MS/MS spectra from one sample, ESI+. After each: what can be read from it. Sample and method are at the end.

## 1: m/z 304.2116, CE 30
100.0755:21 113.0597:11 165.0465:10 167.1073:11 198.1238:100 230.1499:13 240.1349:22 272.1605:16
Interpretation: Ion formula probably C15H30NO5+. This ion alone may not settle the call. The spectrum may be mixed. Observed at 0.6 min.

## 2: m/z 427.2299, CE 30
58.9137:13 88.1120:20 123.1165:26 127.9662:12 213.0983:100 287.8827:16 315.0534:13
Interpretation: By mass alone: 123.1165 C9H15+, 88.1120 C5H14N+. The spectrum may be mixed. Observed at 0.6 min.

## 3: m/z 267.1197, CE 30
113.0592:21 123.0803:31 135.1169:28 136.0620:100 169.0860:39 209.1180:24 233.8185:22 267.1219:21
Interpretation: By mass alone: 169.0860 C9H13O3+, 136.0620 C5H6N5+, 123.0803 C8H11O+. Possible markers: 136.0620 (protonated adenine). Tentative formulas, best first: C10H15N6O3+ (score 0.30, explains 77%). The spectrum may be mixed. Observed at 0.6 min.

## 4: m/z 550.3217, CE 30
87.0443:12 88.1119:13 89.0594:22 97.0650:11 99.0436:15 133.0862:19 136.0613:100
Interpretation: By mass alone: 136.0613 C5H6N5+, 133.0862 C6H13O3+, 89.0594 C4H9O2+. Possible markers: 136.0613 (protonated adenine), 133.0862 (polyethylene glycol unit), 89.0594 (polyethylene glycol unit). Observed at 0.6 min.

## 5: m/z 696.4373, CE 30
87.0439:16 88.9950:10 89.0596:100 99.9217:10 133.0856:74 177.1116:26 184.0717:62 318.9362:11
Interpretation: By mass alone: 133.0856 C6H13O3+, 89.0596 C4H9O2+, 87.0439 C4H7O2+. Possible markers: 133.0856 (polyethylene glycol unit), 89.0596 (polyethylene glycol unit). Observed at 0.7 min.

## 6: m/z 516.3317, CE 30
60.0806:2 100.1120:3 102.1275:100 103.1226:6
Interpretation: By mass alone: 103.1226 C5H15N2+, 102.1275 C6H16N+. Observed at 0.7 min.

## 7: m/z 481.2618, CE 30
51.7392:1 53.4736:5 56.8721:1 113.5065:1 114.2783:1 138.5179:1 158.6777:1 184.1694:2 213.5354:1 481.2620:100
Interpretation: Ion formula probably C20H42NaO11+. This ion alone may not settle the call. Observed at 0.7 min.

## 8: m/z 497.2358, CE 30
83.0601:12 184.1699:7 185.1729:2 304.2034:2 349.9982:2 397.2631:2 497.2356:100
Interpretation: Ion formula probably C20H42KO11+. This ion alone may not settle the call. Observed at 0.7 min.

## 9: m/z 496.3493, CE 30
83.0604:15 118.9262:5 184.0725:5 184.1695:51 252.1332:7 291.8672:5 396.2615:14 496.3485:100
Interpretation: By mass alone: 83.0604 C4H7N2+. Tentative formulas, best first: C25H46N5O5+ (score 0.56, explains 81%). If right, neutral C25H45N5O5, [M+H]+. Observed at 0.7 min.

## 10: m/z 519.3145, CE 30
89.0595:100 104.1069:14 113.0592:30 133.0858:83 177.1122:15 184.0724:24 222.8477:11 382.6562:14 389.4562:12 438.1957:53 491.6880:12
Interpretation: By mass alone: 133.0858 C6H13O3+, 113.0592 C6H9O2+, 89.0595 C4H9O2+. Possible markers: 133.0858 (polyethylene glycol unit), 89.0595 (polyethylene glycol unit). The spectrum may be mixed. Observed at 0.8 min.

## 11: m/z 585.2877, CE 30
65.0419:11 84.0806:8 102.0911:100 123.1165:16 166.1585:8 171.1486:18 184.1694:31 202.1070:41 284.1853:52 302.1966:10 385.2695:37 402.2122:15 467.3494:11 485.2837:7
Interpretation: Ion formula probably C24H50KO13+. This ion alone may not settle the call. The spectrum may be mixed. Observed at 0.8 min.

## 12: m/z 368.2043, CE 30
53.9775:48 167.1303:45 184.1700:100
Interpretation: Ion formula probably C17H31NNaO6+. This ion alone may not settle the call. Observed at 0.8 min.

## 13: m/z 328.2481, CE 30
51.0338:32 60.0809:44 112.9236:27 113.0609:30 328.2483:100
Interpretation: Ion formula C18H34NO4+; adduct and structure open. This scan alone may not settle the call. Observed at 0.8 min.

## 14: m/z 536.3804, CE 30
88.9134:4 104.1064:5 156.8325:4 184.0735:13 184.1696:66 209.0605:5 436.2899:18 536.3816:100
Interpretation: By mass alone: 104.1064 C5H14NO+. Observed at 0.8 min.

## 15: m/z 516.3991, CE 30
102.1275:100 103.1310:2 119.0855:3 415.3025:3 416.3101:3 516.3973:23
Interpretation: Ion formula probably C27H54N3O6+. This ion alone may not settle the call. The spectrum may be mixed. Observed at 1.0 min.

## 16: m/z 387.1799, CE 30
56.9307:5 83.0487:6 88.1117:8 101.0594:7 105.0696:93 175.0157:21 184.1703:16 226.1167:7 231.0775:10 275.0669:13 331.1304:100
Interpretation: Ion formula probably C22H27O6+. This scan alone may not settle the call. The spectrum may be mixed. Observed at 1.0 min.

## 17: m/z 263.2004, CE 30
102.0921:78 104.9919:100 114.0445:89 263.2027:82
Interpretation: Ion formula probably C17H27O2+. This ion alone may not settle the call. Observed at 1.1 min.

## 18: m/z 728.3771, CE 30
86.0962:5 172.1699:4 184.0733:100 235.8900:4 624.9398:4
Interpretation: Tentative formulas, best first: C36H59NO12P+ (score 0.40, explains 67%). Observed at 1.2 min.

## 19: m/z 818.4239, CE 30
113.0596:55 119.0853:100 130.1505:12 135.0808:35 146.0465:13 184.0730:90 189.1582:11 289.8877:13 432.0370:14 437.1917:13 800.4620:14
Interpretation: By mass alone: 119.0853 C9H11+, 113.0596 C6H9O2+. Observed at 1.2 min.

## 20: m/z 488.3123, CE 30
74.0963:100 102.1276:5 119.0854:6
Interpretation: By mass alone: 119.0854 C9H11+, 102.1276 C6H16N+, 74.0963 C4H12N+. Tentative formulas, best first: C27H42N3O5+ (score 0.14, explains 94%). Observed at 1.3 min.

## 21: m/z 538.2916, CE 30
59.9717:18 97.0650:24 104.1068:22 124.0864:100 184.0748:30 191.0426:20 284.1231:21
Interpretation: By mass alone: 124.0864 C6H10N3+, 104.1068 C5H14NO+, 97.0650 C6H9O+. Possible markers: 104.1068 (choline). Tentative formulas, best first: C25H45N3NaO6S+ (score 0.18, explains 89%). Observed at 1.3 min.

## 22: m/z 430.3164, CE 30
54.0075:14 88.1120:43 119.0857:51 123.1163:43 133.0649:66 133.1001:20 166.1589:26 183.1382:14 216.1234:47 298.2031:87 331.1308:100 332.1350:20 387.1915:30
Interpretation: Ion formula probably C23H44NO6+. This spectrum alone may not be enough to confirm it. The spectrum may be mixed. Observed at 1.3 min.

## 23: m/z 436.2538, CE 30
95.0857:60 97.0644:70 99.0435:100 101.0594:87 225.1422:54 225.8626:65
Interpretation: Ion formula probably C20H38NO9+. This spectrum alone may not be enough to confirm it. Observed at 1.4 min.

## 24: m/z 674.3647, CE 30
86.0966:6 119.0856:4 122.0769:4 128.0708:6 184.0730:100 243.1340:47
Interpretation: By mass alone: 128.0708 C6H10NO2+, 86.0966 C5H12N+. Tentative formulas, best first: C35H52N3O10+ (score 0.29, explains 92%). Observed at 1.5 min.

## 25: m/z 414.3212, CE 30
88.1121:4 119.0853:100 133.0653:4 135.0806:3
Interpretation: Ion formula probably C23H44NO5+. The spectrum may be mixed. Observed at 1.6 min.

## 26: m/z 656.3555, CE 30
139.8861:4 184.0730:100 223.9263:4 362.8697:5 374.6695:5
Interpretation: Tentative formulas, best first: C33H55NO10P+ (score 0.37, explains 54%). Observed at 1.7 min.

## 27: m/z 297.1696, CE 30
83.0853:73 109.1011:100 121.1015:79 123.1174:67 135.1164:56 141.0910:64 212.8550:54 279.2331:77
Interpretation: Losses from the precursor: C6H10O5 to 135.1164. Ion formula probably C16H25O5+. This ion alone may not settle the call. The spectrum may be mixed. Observed at 1.8 min.

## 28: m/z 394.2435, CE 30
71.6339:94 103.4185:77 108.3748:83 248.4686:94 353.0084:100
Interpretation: Ion formula probably C18H36NO8+. This ion alone may not settle the call. Much of the strong signal is not assigned to this ion. The spectrum may be mixed. Observed at 1.9 min.

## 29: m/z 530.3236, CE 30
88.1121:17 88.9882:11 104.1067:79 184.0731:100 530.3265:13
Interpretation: C27H49NO7P+; most likely C27H48NO7P as [M+H]+. No structure assigned. Likely class: Glycerophospholipids. This scan alone may not settle the call. Observed at 2.0 min.

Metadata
Sample origin: Caenorhabditis elegans
Acquired on: Thermo Orbitrap ID-X Tribrid
Study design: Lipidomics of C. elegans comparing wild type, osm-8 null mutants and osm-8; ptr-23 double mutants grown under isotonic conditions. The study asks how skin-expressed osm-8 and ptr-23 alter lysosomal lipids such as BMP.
Medium: NGM plates with OP50, 51 mM NaCl
Time: day 1 adult
Genotype: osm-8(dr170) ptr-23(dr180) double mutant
Material: whole worms (day 1 adults)
Method: positive mode lipidomics, C18
Project: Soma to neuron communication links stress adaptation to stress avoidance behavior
